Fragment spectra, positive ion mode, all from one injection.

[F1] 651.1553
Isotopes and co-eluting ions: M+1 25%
271.0087	100	C10H7O9+
272.0833	85	C19H12O2+•
434.0441	32
433.1239	22
520.1342	7
490.0801	6
519.1144	3
Result: Ion formula probably C29H31O17+. This scan alone may not settle the call. Estimated probability 0.78. RT 47.1 min. CE 35.

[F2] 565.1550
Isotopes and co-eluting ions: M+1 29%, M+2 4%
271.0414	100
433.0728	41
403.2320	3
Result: The ion is C26H29O14+. This scan alone may not settle the call. RT 47.4 min. CE 35.

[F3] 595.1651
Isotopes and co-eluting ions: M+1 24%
302.1163	100	C17H18O5+•
301.1075	77	C17H17O5+
464.0043	58
463.0098	13
434.1960	7
Result: Ion formula probably C27H31O15+. Estimated probability 0.82. RT 47.1 min. CE 35.

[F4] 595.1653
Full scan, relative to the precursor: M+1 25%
301.0704	100	C16H13O6+
463.0601	33
Result: Ion formula probably C27H31O15+. This scan alone may not settle the call. Estimated probability 0.80. RT 47.1 min. CE 35.

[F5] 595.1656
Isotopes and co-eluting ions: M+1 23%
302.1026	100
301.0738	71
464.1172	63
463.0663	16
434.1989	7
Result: The ion is C27H31O15+. This scan alone may not settle the call. RT 47.2 min. CE 35.

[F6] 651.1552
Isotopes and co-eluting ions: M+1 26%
271.0517	100
272.0316	72	C14H8O6+•
434.0903	29
433.0768	23	C20H17O11+
490.2095	5
520.1968	4
489.1976	3
Result: Ion formula probably C29H31O17+. This scan alone may not settle the call. Estimated probability 0.78. RT 47.2 min. CE 35.

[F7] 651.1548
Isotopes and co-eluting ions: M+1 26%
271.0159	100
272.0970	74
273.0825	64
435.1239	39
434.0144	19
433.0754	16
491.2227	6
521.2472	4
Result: Ion formula probably C29H31O17+. This scan alone may not settle the call. RT 47.2 min. CE 35.

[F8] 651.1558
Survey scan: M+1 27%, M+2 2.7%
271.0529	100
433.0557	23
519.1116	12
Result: Ion formula probably C29H31O17+. This scan alone may not settle the call. RT 47.1 min. CE 35.

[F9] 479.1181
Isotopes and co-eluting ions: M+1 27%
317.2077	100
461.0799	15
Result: The ion is C22H23O12+. This scan alone may not settle the call. Some main peaks are unassigned, so the spectrum may be mixed. RT 47.4 min. CE 35.

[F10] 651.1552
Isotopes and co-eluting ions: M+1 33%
271.0379	100
272.0895	76	C12H16O7+•
434.0975	27
433.1948	22
520.1146	9
490.2458	5
519.0939	5	C27H19O11+
Result: Ion formula probably C29H31O17+. This scan alone may not settle the call. Estimated probability 0.78. RT 47.1 min. CE 35.

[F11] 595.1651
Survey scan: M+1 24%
301.0999	100	C24H13+
463.0704	32	C17H19O15+
Result: Ion formula probably C27H31O15+. This scan alone may not settle the call. Estimated probability 0.75. RT 47.1 min. CE 35.
Possible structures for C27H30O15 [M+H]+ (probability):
- 9% 3'-Methoxyapiin, COc1cc(-c2cc(=O)c3c(O)cc(OC4OC(CO)C(O)C(O)C4OC4OCC(O)(CO)C4O)cc3o2)ccc1O
- 6% COc1ccc(-c2cc(=O)c3c(O)cc(OC4OC(CO)C(OC5OCC(O)C(O)C5O)C(O)C4O)cc3o2)cc1O
- 3% COc1cc(O)c2c(=O)c(OC3OCC(OC4OC(CO)C(O)C(O)C4O)C(O)C3O)c(-c3ccc(O)cc3)oc2c1
- 82% something else

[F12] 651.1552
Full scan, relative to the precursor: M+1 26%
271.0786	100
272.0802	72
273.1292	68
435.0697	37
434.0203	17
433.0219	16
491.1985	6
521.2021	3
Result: Ion formula probably C29H31O17+. This scan alone may not settle the call. RT 47.2 min. CE 35.

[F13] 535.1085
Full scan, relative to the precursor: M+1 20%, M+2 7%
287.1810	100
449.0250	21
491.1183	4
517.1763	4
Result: Ion formula probably C24H23O14+. This scan alone may not settle the call. RT 47.3 min. CE 35.

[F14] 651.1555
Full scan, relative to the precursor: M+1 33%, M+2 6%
271.0763	100	C19H11O2+
519.1152	21	C24H23O13+
433.0269	20	C15H13O15+
Result: Ion formula probably C29H31O17+. This scan alone may not settle the call. Estimated probability 0.81. RT 47.1 min. CE 35.
Possible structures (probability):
- 11% Apigenin 7-O-(6''-malonyl-apiosyl-glucoside), O=C(O)CC(=O)OCC1OC(OCC2OC(Oc3cc(O)c4c(=O)cc(-c5ccc(O)cc5)oc4c3)C(O)C(O)C2O)C(O)C1O as [M+H]+
- 3% O=C(O)CC(=O)OCC1OC(Oc2cc3c(O)cc(O)cc3[o+]c2-c2ccc(O)cc2)C(OC2OCC(O)C(O)C2O)C(O)C1O as [M]+
- 86% something else

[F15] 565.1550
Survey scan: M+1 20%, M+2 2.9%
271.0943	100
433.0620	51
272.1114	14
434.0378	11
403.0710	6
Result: The ion is C26H29O14+. This scan alone may not settle the call. RT 47.5 min. CE 35.

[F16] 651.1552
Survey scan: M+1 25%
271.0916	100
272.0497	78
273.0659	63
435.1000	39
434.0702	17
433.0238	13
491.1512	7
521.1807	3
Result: Ion formula probably C29H31O17+. This scan alone may not settle the call. Some main peaks are unassigned, so the spectrum may be mixed. RT 47.2 min. CE 35.

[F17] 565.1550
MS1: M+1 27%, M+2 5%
271.0763	100	C19H11O2+
433.0327	56
317.1196	14
272.0923	9
434.0145	7
403.0782	6
479.0858	4
Result: The ion is C26H29O14+. This scan alone may not settle the call. Estimated probability 0.98. RT 47.2 min. CE 35.

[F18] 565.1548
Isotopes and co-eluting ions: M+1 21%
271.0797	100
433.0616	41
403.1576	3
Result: The ion is C26H29O14+. This scan alone may not settle the call. RT 47.4 min. CE 35.

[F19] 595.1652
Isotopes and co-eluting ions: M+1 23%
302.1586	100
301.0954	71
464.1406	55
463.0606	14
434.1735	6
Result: Ion formula probably C27H31O15+. This scan alone may not settle the call. Some main peaks are unassigned, so the spectrum may be mixed. RT 47.1 min. CE 35.

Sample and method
Listed for the study as a whole: Petroselinum crispum, blank sample
Acquired on: LTQ-FT (Thermo Fisher Scientific)
This injection: cultivar: Paramount; treatment: greenhouse grown, 34S labeled; organism: Petroselinum crispum; tissue: shoot
Title: LC-MS analysis of parsley
Repository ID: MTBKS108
